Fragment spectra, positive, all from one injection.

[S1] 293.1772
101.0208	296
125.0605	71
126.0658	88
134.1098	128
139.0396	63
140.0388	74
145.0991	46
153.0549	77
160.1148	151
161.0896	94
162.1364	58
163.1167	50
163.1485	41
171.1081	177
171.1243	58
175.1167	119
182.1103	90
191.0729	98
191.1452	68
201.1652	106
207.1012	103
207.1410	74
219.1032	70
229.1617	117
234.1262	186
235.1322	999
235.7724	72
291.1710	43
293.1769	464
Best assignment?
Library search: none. Formula candidates: C17H25O4+ (36% of fragment height). By mass alone: 153.0549 C8H9O3+, 125.0605 C7H9O2+. Retention 3.2 min.

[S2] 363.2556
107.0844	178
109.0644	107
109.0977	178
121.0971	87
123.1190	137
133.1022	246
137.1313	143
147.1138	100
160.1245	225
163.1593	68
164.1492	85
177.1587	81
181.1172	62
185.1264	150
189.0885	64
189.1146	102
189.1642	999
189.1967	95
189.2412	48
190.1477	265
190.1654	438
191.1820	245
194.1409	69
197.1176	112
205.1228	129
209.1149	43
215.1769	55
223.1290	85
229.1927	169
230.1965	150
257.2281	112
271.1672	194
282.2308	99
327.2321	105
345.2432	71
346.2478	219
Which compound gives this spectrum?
Tentative composition C22H35O4+. Retention 3.6 min.
Assigned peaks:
- 346.2478: C22H34O3+•
- 345.2432: C22H33O3+ loss of H2O
- 327.2321: C22H31O2+ loss of 2 H2O
- 205.1228: C13H17O2+
- 197.1176: C11H17O3+
- 189.1642: C14H21+
- 160.1245: C12H16+•
- 137.1313: C10H17+
- 133.1022: C10H13+
- 109.0644: C7H9O+
- 107.0844: C8H11+

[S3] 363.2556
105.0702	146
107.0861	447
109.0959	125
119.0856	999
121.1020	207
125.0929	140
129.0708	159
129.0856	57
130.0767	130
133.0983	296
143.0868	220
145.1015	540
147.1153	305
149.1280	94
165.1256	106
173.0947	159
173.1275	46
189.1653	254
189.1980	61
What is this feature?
Likely formula C22H34O4 ([M+H]+, ion C22H35O4+). Retention 3.6 min.
Assigned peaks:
- 173.0947: C12H13O+
- 147.1153: C11H15+
- 145.1015: C11H13+
- 130.0767: C10H10+•
- 129.0708: C10H9+
- 121.1020: C9H13+
- 119.0856: C9H11+
- 107.0861: C8H11+
- 105.0702: C8H9+
Candidates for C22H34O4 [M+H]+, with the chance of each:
- C=CC1(C)CCC2C(C)(CC(=O)C3C(C)(COC(C)=O)CCCC32C)O1, p=17%
- CCC1OC(C(C)=CC(C)C=CC2CC(OC)=C(C)C(=O)O2)CCC1C, p=3%
- something else, p=80%

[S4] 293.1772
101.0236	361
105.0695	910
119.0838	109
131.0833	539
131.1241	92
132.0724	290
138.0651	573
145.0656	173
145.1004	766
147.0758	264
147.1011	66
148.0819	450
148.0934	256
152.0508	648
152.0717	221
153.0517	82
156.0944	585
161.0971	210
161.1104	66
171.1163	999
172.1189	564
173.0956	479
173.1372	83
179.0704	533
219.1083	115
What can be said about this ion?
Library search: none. Formula candidates: C17H25O4+ (41% of fragment height). By mass alone: 171.1163 C13H15+, 145.1004 C11H13+, 105.0695 C8H9+, 101.0236 C4H5O3+. Retention 3.2 min.

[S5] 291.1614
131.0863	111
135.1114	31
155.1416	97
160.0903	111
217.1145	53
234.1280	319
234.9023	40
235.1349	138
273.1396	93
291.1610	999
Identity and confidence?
Tentative composition C17H23O4+. This scan alone may not settle the call. Retention 3.3 min.

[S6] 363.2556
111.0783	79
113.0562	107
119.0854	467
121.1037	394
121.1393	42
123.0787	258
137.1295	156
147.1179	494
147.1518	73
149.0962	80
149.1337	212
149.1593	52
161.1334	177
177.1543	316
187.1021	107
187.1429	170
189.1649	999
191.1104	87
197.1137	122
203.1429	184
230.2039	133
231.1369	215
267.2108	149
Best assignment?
Ion formula C22H35O4+; adduct and structure open. This scan alone may not settle the call. Retention 3.6 min.

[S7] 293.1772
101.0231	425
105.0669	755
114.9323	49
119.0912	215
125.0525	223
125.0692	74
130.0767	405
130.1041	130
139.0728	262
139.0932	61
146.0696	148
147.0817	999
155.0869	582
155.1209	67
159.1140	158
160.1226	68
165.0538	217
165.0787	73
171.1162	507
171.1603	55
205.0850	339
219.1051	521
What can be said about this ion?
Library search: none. Formula: undetermined. By mass alone: 171.1162 C13H15+. Retention 3.2 min.

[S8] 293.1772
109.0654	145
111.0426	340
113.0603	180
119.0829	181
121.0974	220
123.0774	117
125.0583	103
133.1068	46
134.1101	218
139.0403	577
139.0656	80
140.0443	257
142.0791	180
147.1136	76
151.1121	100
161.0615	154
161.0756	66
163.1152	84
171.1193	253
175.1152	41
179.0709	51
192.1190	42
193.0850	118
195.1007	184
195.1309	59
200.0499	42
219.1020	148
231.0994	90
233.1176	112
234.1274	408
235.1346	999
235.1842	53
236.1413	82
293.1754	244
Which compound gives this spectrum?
Tentative composition C17H25O4+. The call may need more than this one scan. Retention 3.2 min.

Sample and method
Species: Salinispora mooreana
Instrument: 6520 Quadrupole Time-of-Flight LC/MS
Preparation in this study: Cultures grown in A1 medium, extracted with ethyl acetate at day 7 and 12; LC-MS on an Agilent 6520 Q-TOF, positive ionization.
Sample metadata: setting: isolation site: Red sea; time: day 12; strain: CNY_646; extract: ethyl acetate; medium: A1 medium
Study: Salinispora chemotyping project
